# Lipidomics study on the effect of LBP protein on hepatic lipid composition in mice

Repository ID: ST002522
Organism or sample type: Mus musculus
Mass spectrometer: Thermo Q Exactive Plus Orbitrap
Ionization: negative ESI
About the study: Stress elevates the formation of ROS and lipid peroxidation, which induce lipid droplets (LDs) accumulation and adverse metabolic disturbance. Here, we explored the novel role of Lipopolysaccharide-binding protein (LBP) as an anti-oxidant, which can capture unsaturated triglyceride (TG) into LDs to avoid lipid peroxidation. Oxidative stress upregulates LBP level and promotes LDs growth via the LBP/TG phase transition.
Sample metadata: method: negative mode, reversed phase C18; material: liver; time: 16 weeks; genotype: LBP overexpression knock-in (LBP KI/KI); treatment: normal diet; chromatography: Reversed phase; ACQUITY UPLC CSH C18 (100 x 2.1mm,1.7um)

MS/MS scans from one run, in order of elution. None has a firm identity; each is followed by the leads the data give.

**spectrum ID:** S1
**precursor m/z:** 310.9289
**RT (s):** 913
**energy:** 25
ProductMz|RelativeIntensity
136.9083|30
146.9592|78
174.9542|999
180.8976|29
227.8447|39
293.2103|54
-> Reads as inorganic or metal-containing ion. Confidence 0.80.

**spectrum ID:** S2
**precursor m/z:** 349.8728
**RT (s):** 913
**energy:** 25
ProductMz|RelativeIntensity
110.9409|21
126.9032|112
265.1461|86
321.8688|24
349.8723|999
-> Reads as inorganic or metal-containing ion. This scan alone may not settle the call. Confidence 0.78.

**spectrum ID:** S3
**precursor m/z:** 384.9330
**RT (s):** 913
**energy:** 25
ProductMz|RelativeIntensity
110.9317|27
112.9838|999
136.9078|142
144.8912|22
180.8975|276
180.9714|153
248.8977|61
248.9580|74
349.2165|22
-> Reads as inorganic or metal-containing ion. Confidence 0.80.

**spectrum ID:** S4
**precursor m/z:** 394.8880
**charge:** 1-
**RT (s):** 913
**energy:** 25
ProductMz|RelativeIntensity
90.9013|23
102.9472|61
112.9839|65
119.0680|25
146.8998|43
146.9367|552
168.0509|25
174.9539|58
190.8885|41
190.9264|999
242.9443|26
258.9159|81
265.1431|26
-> Reads as inorganic or metal-containing ion. Confidence 0.80.

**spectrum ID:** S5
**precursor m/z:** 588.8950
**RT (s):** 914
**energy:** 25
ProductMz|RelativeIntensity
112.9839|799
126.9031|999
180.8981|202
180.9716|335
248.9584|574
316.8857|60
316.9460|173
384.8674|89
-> Reads as inorganic or metal-containing ion. Confidence 0.80.

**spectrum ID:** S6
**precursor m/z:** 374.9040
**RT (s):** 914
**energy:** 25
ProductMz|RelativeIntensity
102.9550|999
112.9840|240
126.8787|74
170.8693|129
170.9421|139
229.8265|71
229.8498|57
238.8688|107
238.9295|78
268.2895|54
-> Reads as salt cluster ion (C5H5O10ClNa5-). Confidence 0.97.

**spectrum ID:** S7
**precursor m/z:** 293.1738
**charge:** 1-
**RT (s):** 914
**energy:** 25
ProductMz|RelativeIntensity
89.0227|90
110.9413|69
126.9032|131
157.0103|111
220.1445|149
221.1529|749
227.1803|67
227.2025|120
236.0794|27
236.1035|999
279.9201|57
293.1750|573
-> [M-H]- of C17H26O4, probably CC(C)(C)C1=CC(O)(CCC(=O)O)C=C(C(C)(C)C)C1=O. Likely class: Prenol lipids. This scan alone may not settle the call. Confidence 0.83.
Peak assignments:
293.1750 C17H25O4- precursor
236.1035 C13H16O4-•
221.1529 C14H21O2- (*C1(O)C=C(C(C)(C)C)C(=O)C(C(C)(C)C)=C1)
220.1445 C14H20O2-•
Candidates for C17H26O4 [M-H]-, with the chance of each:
CC(C)(C)C1=CC(O)(CCC(=O)O)C=C(C(C)(C)C)C1=O: 0.83
none of these: 0.17

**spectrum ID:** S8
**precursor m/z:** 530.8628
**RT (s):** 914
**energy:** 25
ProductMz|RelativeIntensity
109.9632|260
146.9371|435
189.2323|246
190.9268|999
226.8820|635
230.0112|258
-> Reads as inorganic or metal-containing ion. Confidence 0.65.

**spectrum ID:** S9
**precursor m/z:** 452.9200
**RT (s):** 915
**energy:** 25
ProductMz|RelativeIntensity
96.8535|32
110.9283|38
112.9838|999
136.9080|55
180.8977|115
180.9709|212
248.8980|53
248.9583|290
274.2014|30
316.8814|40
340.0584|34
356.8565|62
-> Reads as inorganic or metal-containing ion. Confidence 0.80.

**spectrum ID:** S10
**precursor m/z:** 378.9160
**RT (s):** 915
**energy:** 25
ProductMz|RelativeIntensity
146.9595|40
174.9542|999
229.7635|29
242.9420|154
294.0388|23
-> Reads as inorganic or metal-containing ion. Confidence 0.80.

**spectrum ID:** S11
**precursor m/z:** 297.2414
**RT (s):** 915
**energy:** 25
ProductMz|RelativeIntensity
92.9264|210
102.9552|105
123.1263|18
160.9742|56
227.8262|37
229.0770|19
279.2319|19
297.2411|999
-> Reads as inorganic or metal-containing ion. Confidence 0.80.

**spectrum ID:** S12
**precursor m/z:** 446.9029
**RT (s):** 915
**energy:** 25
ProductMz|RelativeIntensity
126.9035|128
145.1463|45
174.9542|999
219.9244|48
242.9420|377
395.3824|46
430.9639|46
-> Reads as inorganic or metal-containing ion. This scan alone may not settle the call. Confidence 0.78.

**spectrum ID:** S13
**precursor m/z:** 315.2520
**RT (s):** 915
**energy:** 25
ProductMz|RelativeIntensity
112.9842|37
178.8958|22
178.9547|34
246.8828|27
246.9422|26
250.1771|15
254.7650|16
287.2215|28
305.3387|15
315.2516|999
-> Ion formula probably C18H35O4-. This scan alone may not settle the call.

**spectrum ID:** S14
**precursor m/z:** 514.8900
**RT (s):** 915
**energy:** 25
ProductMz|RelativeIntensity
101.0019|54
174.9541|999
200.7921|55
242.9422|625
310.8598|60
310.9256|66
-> Reads as inorganic or metal-containing ion. Confidence 0.80.

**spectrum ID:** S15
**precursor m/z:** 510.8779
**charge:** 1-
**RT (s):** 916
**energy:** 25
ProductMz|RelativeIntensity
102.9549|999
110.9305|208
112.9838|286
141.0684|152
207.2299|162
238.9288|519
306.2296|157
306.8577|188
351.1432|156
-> Reads as inorganic or metal-containing ion. Confidence 0.80.
